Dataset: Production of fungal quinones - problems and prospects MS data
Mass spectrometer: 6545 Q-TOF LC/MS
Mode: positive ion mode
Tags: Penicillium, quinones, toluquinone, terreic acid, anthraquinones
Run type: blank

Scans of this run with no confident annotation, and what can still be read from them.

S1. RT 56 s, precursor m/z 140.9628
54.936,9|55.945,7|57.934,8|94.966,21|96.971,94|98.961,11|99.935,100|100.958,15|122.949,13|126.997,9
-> Reads as inorganic or metal-containing ion. (p = 0.65)

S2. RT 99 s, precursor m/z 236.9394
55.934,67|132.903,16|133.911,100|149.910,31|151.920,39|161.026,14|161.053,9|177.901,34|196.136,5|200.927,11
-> Reads as inorganic or metal-containing ion. (p = 0.80)

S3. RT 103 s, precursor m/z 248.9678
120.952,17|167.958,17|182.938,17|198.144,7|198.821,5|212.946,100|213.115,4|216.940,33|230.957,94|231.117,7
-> Reads as inorganic or metal-containing ion. (p = 0.80)

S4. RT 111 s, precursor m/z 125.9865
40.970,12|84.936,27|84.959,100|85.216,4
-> Reads as inorganic or metal-containing ion. (p = 0.80)

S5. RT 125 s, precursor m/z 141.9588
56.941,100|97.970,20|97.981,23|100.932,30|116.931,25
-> Reads as inorganic or metal-containing ion. (p = 0.80)

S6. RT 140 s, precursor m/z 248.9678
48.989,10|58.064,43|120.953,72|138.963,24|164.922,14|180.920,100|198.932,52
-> Reads as inorganic or metal-containing ion. (p = 0.80)

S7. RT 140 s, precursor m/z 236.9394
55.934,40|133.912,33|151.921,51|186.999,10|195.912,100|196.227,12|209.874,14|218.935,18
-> Reads as inorganic or metal-containing ion. (p = 0.80)

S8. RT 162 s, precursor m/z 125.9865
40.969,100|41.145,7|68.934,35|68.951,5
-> Reads as inorganic or metal-containing ion. This scan alone may not settle the call. (p = 0.78)

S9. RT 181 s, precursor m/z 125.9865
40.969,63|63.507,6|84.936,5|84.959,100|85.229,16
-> Reads as inorganic or metal-containing ion. This scan alone may not settle the call. (p = 0.78)

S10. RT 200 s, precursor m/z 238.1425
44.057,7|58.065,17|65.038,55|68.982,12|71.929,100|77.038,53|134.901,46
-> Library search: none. No formula scored well. Fragments with one fitting formula: 77.038 C6H5+, 65.038 C5H5+, 58.065 C3H8N+.

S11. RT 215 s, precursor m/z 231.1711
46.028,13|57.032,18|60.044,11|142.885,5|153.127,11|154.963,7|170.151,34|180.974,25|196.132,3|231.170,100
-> Ion formula C11H23N2O3+; adduct and structure open. This scan alone may not settle the call.

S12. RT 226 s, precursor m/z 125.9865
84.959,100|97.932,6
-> Reads as inorganic or metal-containing ion. This scan alone may not settle the call. (p = 0.78)

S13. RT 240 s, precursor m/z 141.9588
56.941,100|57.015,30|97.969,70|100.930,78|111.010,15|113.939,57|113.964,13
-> Reads as inorganic or metal-containing ion. (p = 0.80)

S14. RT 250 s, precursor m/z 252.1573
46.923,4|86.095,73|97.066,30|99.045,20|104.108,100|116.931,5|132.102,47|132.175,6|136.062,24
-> Ion formula C12H23NNaO3+; adduct and structure open. Another ion of the same compound would help confirm this.

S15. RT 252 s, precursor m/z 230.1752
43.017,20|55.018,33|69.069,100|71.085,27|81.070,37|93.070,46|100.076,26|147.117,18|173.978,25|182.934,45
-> Ion formula probably C12H24NO3+. (p = 0.66).
Peak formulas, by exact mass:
- 147.117 = C11H15+ (loss of CH9NO3)
- 100.076 = C5H10NO+ (loss of C7H14O2)
- 93.070 = C7H9+ (loss of C5H15NO3)
- 81.070 = C6H9+ (loss of C6H15NO3)
- 71.085 = C5H11+ (loss of C7H13NO3)
- 69.069 = C5H9+ (loss of C7H15NO3)
- 55.018 = C3H3O+ (loss of C9H21NO2)
- 43.017 = C2H3O+ (loss of C10H21NO2)

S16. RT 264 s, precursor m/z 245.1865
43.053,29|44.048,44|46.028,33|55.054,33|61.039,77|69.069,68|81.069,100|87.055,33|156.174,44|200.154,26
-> Ion formula probably C12H25N2O3+. (p = 0.57).
Peak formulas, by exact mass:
- 156.174 = C10H22N+ (loss of C2H3NO3)
- 87.055 = C3H7N2O+ (loss of C9H18O2)
- 81.069 = C6H9+ (loss of C6H16N2O3)
- 69.069 = C5H9+ (loss of C7H16N2O3)
- 55.054 = C4H7+ (loss of C8H18N2O3)
- 46.028 = CH4NO+ (loss of C11H21NO2)
- 43.053 = C3H7+

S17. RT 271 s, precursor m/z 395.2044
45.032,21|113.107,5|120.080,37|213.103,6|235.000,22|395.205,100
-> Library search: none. No formula scored well. Fragments with one fitting formula: 120.080 C8H10N+, 113.107 C6H13N2+.

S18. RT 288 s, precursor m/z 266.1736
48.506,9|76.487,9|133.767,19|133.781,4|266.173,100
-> Ion formula C13H25NNaO3+; adduct and structure open. Another ion of the same compound would help confirm this.

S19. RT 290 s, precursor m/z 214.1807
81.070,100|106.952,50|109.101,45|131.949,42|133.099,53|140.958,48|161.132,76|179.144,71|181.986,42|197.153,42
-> Ion formula C12H24NO2+; adduct and structure open.

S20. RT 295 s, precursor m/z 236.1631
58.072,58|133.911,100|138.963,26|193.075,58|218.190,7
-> Ion formula C12H23NNaO2+; adduct and structure open. Another ion of the same compound would help confirm this. Some main peaks are unassigned, so the spectrum may be mixed.

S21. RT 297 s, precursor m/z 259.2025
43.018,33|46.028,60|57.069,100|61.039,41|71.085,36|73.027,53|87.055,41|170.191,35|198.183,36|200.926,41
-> Ion formula probably C13H27N2O3+. (p = 0.75).
Peak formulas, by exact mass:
- 87.055 = C3H7N2O+ (loss of C10H20O2)
- 73.027 = C3H5O2+ (loss of C10H22N2O)
- 71.085 = C5H11+ (loss of C8H16N2O3)
- 57.069 = C4H9+
- 46.028 = CH4NO+
- 43.018 = C2H3O+

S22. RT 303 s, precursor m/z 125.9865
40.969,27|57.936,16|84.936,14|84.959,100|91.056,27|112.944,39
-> Reads as inorganic or metal-containing ion. This scan alone may not settle the call. (p = 0.78)

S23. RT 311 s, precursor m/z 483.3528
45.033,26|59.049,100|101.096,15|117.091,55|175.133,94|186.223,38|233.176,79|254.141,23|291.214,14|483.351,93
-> [M+H]+ of C24H50O9, probably PPG (8), CC(O)COC(C)COC(C)COC(C)COC(C)COC(C)COC(C)COC(C)CO. (p = 0.79).
Peak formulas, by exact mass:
- 483.351 = precursor
- 291.214 = C15H31O5+ (loss of C9H20O4)
- 175.133 = C9H19O3+
- 117.091 = C6H13O2+
- 101.096 = C6H13O+
- 59.049 = C3H7O+
- 45.033 = C2H5O+
Possible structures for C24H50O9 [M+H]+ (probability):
- PPG (8), CC(O)COC(C)COC(C)COC(C)COC(C)COC(C)COC(C)COC(C)CO 0.79
- not listed 0.21

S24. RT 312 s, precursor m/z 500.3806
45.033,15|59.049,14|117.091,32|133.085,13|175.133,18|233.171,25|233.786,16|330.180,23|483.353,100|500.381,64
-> [M+NH4]+ of C24H50O9; best candidate, uncertain: PPG (8), CC(O)COC(C)COC(C)COC(C)COC(C)COC(C)COC(C)COC(C)CO. This scan alone may not settle the call. (p = 0.67).
Peak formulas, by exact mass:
- 500.381 = precursor
- 483.353 = C24H51O9+ (loss of NH3)
- 175.133 = C9H19O3+
- 133.085 = C6H13O3+
- 117.091 = C6H13O2+
- 59.049 = C3H7O+
- 45.033 = C2H5O+
Possible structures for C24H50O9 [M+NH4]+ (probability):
- PPG (8), CC(O)COC(C)COC(C)COC(C)COC(C)COC(C)COC(C)COC(C)CO 0.67
- CC(O)COC(C)COC(C)COC(C)COCC(C)OCC(C)OCC(C)OCC(C)O 0.05
- not listed 0.28

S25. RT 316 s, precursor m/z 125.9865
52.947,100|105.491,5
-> Reads as inorganic or metal-containing ion. This scan alone may not settle the call. (p = 0.76)

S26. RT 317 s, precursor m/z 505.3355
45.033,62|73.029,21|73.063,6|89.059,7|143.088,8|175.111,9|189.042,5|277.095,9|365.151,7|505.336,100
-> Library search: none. No formula scored well. Fragments with one fitting formula: 89.059 C4H9O2+, 73.029 C3H5O2+, 45.033 C2H5O+.

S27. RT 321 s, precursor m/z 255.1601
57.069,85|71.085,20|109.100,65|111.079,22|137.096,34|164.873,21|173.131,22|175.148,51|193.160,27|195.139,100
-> Ion formula probably C14H23O4+. (p = 0.67).
Peak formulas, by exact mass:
- 175.148 = C13H19+ (loss of CH4O4)
- 173.131 = C13H17+ (loss of CH6O4)
- 137.096 = C9H13O+ (loss of C5H10O3)
- 111.079 = C7H11O+ (loss of C7H12O3)
- 109.100 = C8H13+ (loss of C6H10O4)
- 71.085 = C5H11+ (loss of C9H12O4)
- 57.069 = C4H9+ (loss of C10H14O4)

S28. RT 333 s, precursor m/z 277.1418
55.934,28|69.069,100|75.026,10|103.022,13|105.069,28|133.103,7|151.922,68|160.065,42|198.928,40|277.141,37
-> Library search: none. No formula scored well. Fragments with one fitting formula: 105.069 C8H9+, 69.069 C5H9+.

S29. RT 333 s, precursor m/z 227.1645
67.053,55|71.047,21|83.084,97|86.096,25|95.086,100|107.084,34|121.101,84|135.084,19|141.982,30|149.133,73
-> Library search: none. No formula scored well. Fragments with one fitting formula: 149.133 C11H17+, 121.101 C9H13+, 67.053 C5H7+.

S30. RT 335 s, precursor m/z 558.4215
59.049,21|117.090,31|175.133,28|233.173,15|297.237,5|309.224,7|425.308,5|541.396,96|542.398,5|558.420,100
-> [M+NH4]+ of C27H56O10; best candidate, uncertain: PPG (9), CC(O)COC(C)COC(C)COC(C)COC(C)COC(C)COC(C)COC(C)COC(C)CO. (p = 0.65).
Peak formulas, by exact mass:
- 558.420 = precursor
- 541.396 = C27H57O10+ (loss of NH3)
- 425.308 = C21H45O8+ (loss of C6H15NO2)
- 233.173 = C12H25O4+
- 175.133 = C9H19O3+
- 117.090 = C6H13O2+
- 59.049 = C3H7O+
Possible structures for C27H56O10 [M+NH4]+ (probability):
- PPG (9), CC(O)COC(C)COC(C)COC(C)COC(C)COC(C)COC(C)COC(C)COC(C)CO 0.65
- not listed 0.35

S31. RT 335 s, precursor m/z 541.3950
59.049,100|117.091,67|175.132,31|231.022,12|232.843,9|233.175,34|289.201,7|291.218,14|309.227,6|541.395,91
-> [M+H]+ of C27H56O10, probably PPG (9), CC(O)COC(C)COC(C)COC(C)COC(C)COC(C)COC(C)COC(C)COC(C)CO. Class: Organooxygen compounds. (p = 0.89).
Peak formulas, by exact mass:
- 541.395 = precursor
- 309.227 = C15H33O6+
- 289.201 = C15H29O5+
- 233.175 = C12H25O4+
- 175.132 = C9H19O3+
- 117.091 = C6H13O2+
- 59.049 = C3H7O+
Possible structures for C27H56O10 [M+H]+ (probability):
- PPG (9), CC(O)COC(C)COC(C)COC(C)COC(C)COC(C)COC(C)COC(C)COC(C)CO 0.89
- not listed 0.11

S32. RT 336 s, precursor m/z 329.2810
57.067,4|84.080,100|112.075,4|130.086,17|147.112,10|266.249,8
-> [M+H]+ of C18H36N2O3; a weak lead is Lauroyl Lysine, CCCCCCCCCCCC(=O)NCCCCC(N)C(=O)O or something close to it. Class: Carboxylic acids and derivatives. (p = 0.64).
Peak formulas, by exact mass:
- 147.112 = C6H15N2O2+ (loss of C12H22O)
- 130.086 = C6H12NO2+ (loss of C12H25NO)
- 112.075 = C6H10NO+
- 84.080 = C5H10N+
Possible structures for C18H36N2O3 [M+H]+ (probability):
- Lauroyl Lysine, CCCCCCCCCCCC(=O)NCCCCC(N)C(=O)O 0.64
- Lys-C12:0, CCCCCCCCCCCC(=O)NC(CCCCN)C(=O)O 0.10
- not listed 0.26

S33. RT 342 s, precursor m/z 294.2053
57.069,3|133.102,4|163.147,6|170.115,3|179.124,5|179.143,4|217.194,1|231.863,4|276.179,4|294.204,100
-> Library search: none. No formula scored well. Fragments with one fitting formula: 163.147 C12H19+, 57.069 C4H9+.

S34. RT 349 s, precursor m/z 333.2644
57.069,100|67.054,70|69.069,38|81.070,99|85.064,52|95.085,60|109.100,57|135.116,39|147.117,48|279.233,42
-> Ion C18H37O5+, likely [M+H]+ of C18H36O5; structure open. (p = 0.97).
Peak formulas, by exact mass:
- 147.117 = C11H15+ (loss of C7H22O5)
- 135.116 = C10H15+ (loss of C8H22O5)
- 109.100 = C8H13+
- 95.085 = C7H11+
- 85.064 = C5H9O+
- 81.070 = C6H9+
- 69.069 = C5H9+
- 67.054 = C5H7+
- 57.069 = C4H9+
Possible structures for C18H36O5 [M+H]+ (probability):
- 9,10,11-trihydroxyoctadecanoic acid, CCCCCCCC(O)C(O)C(O)CCCCCCCC(=O)O 0.09
- 10,11,12-trihydroxyoctadecanoic acid, CCCCCCC(O)C(O)C(O)CCCCCCCCC(=O)O 0.06
- 9,11,12-trihydroxyoctadecanoic acid, CCCCCCC(O)C(O)CC(O)CCCCCCCC(=O)O 0.06
- 9,10,12-trihydroxyoctadecanoic acid, CCCCCCC(O)CC(O)C(O)CCCCCCCC(=O)O 0.04
- not listed 0.75
